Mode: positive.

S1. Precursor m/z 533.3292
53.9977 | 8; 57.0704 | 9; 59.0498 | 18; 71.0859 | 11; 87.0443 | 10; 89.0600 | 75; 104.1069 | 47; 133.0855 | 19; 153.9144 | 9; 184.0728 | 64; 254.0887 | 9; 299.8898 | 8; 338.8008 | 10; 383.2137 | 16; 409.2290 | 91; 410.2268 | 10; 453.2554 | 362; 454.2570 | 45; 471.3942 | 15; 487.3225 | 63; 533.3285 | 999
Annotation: By mass alone: 104.1069 C5H14NO+, 89.0600 C4H9O2+. No formula scored well. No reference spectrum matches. RT = 22.6 min

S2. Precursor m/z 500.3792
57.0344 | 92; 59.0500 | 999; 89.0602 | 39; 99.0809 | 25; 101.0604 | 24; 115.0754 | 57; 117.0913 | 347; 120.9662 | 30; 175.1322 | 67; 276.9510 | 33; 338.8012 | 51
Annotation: [M+NH4]+ of C24H50O9, probably PPG (8), CC(O)COC(C)COC(C)COC(C)COC(C)COC(C)COC(C)COC(C)CO. Confidence 0.71. RT = 22.8 min.
Peaks: 117.0913 C6H13O2+; 115.0754 C6H11O2+; 59.0500 C3H7O+; 57.0344 C3H5O+
Structure candidates for C24H50O9 [M+NH4]+, most likely first: 0.71 PPG (8), CC(O)COC(C)COC(C)COC(C)COC(C)COC(C)COC(C)COC(C)CO; 0.06 CC(O)COC(C)COC(C)COC(C)COCC(C)OCC(C)OCC(C)OCC(C)O; 0.23 none of these

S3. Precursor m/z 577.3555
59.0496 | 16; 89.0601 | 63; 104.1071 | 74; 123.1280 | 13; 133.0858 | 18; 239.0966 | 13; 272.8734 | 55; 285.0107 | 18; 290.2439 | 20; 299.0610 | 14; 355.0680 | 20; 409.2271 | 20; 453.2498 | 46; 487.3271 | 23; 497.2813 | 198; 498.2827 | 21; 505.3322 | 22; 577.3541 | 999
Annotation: By mass alone: 104.1071 C5H14NO+, 89.0601 C4H9O2+, 59.0496 C3H7O+. No formula scored well. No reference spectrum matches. RT = 24.0 min

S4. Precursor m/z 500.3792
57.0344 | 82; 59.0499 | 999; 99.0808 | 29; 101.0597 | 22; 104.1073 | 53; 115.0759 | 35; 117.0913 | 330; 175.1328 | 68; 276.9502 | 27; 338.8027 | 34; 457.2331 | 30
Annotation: [M+NH4]+ of C24H50O9, probably PPG (8), CC(O)COC(C)COC(C)COC(C)COC(C)COC(C)COC(C)COC(C)CO. Likely class: Organooxygen compounds. Confidence 0.71. RT = 24.0 min.
Peaks: 175.1328 C9H19O3+; 117.0913 C6H13O2+; 59.0499 C3H7O+; 57.0344 C3H5O+
Structure candidates for C24H50O9 [M+NH4]+, most likely first: 0.71 PPG (8), CC(O)COC(C)COC(C)COC(C)COC(C)COC(C)COC(C)COC(C)CO; 0.06 CC(O)COC(C)COC(C)COC(C)COCC(C)OCC(C)OCC(C)OCC(C)O; 0.23 none of these

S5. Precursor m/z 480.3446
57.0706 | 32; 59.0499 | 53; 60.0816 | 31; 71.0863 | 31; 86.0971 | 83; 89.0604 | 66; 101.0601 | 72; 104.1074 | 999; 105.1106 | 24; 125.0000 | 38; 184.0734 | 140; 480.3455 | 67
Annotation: C24H51NO6P+; most likely C24H50NO6P as [M+H]+. No structure assigned. Likely class: Glycerophospholipids. Confidence 0.95. RT = 24.1 min.
Peaks: 480.3455 precursor; 184.0734 C5H15NO4P+; 104.1074 C5H14NO+; 101.0601 C5H9O2+; 86.0971 C5H12N+; 59.0499 C3H7O+

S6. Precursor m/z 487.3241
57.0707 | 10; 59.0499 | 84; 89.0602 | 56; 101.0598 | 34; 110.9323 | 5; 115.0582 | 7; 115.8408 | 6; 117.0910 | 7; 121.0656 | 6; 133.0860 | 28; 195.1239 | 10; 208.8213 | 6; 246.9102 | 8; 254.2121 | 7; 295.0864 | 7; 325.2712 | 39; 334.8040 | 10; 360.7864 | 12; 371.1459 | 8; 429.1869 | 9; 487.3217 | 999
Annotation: By mass alone: 133.0860 C6H13O3+, 121.0656 C8H9O+, 117.0910 C6H13O2+, 101.0598 C5H9O2+, 89.0602 C4H9O2+. No formula scored well. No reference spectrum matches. RT = 24.2 min

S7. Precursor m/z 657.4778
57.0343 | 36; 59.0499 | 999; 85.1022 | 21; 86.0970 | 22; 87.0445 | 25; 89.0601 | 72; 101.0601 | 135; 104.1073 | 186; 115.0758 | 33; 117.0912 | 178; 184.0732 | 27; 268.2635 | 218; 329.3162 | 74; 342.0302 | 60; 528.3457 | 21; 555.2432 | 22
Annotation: [M+H]+ of C33H68O12, probably PPG (11), CC(O)COC(C)COC(C)COC(C)COC(C)COC(C)COC(C)COC(C)COC(C)COC(C)COC(C)CO. Likely class: Organooxygen compounds. Confidence 0.89. RT = 24.3 min.
Peaks: 117.0912 C6H13O2+; 101.0601 C5H9O2+; 89.0601 C4H9O2+ from *COC(C)CO; 59.0499 C3H7O+
Structure candidates for C33H68O12 [M+H]+, most likely first: 0.89 PPG (11), CC(O)COC(C)COC(C)COC(C)COC(C)COC(C)COC(C)COC(C)COC(C)COC(C)COC(C)CO; 0.11 none of these

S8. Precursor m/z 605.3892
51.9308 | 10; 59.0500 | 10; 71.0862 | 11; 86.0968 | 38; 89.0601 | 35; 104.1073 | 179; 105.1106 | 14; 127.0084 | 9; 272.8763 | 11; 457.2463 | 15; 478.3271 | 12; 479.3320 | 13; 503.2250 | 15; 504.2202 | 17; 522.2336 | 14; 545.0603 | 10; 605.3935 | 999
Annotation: By mass alone: 104.1073 C5H14NO+, 89.0601 C4H9O2+, 86.0968 C5H12N+, 71.0862 C5H11+. No formula scored well. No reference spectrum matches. RT = 24.4 min

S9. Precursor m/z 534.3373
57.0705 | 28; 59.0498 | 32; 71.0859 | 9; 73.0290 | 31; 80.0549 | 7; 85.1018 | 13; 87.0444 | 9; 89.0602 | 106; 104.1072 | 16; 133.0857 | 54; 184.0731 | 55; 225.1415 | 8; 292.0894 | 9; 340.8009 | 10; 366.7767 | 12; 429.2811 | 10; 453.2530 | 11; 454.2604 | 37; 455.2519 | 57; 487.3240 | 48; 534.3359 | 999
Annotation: By mass alone: 104.1072 C5H14NO+, 89.0602 C4H9O2+, 87.0444 C4H7O2+, 85.1018 C6H13+, 73.0290 C3H5O2+, 71.0859 C5H11+, 59.0498 C3H7O+, 57.0705 C4H9+. No formula scored well. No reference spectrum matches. RT = 25.0 min

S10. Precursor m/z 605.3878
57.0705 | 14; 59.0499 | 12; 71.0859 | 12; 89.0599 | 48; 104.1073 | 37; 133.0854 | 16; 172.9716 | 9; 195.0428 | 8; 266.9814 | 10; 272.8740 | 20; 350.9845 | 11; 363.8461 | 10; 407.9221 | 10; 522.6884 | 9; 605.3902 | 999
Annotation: By mass alone: 104.1073 C5H14NO+, 89.0599 C4H9O2+, 71.0859 C5H11+, 57.0705 C4H9+. No formula scored well. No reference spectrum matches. RT = 25.3 min

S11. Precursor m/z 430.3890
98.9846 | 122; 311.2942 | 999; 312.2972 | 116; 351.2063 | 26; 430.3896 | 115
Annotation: Best ion formula, uncertain: C25H52NO4+. RT = 25.3 min

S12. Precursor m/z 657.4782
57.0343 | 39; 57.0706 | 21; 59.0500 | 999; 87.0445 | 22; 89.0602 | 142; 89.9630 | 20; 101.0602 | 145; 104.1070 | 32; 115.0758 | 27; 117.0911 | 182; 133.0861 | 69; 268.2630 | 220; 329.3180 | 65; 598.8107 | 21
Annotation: [M+H]+ of C33H68O12, probably PPG (11), CC(O)COC(C)COC(C)COC(C)COC(C)COC(C)COC(C)COC(C)COC(C)COC(C)COC(C)CO. Likely class: Organooxygen compounds. Confidence 0.90. RT = 25.4 min.
Peaks: 133.0861 C6H13O3+; 117.0911 C6H13O2+; 101.0602 C5H9O2+; 89.0602 C4H9O2+ from *COC(C)CO; 59.0500 C3H7O+
Structure candidates for C33H68O12 [M+H]+, most likely first: 0.90 PPG (11), CC(O)COC(C)COC(C)COC(C)COC(C)COC(C)COC(C)COC(C)COC(C)COC(C)COC(C)CO; 0.10 none of these

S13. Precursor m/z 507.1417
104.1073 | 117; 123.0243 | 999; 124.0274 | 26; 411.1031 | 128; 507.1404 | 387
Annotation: By mass alone: 104.1073 C5H14NO+. No formula scored well. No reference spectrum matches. RT = 25.5 min

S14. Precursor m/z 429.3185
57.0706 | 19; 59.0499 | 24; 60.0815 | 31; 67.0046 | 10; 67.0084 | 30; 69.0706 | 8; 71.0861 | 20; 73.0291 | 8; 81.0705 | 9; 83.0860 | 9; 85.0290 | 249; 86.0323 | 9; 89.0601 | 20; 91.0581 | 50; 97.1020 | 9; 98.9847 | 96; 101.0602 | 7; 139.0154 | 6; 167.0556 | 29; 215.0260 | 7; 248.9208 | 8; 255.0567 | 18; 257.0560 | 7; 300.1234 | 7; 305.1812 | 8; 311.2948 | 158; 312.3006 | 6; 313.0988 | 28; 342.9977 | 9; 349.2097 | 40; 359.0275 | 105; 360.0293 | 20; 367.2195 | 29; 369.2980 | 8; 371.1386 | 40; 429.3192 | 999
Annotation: By mass alone: 89.0601 C4H9O2+, 85.0290 C4H5O2+, 71.0861 C5H11+, 60.0815 C3H10N+. No formula scored well. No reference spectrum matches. RT = 25.9 min

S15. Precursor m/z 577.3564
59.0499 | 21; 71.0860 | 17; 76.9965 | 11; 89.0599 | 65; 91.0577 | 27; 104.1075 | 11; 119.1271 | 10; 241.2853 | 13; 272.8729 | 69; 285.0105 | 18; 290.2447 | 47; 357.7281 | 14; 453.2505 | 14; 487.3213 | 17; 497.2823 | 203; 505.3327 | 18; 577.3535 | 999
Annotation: By mass alone: 104.1075 C5H14NO+, 89.0599 C4H9O2+, 71.0860 C5H11+. No formula scored well. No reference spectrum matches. RT = 26.1 min

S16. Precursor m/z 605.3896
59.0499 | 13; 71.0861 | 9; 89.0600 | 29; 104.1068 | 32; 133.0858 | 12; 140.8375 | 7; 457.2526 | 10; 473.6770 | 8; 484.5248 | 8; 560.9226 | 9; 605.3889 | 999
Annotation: By mass alone: 89.0600 C4H9O2+, 71.0861 C5H11+. No formula scored well. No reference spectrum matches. RT = 26.4 min

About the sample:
Species: Bathymodiolus gladius
Instrument: Q Exactive
Preparation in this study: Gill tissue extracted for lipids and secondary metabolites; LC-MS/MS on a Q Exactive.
Run details: material: gill tissue
Data set: Bathymodiolus comp
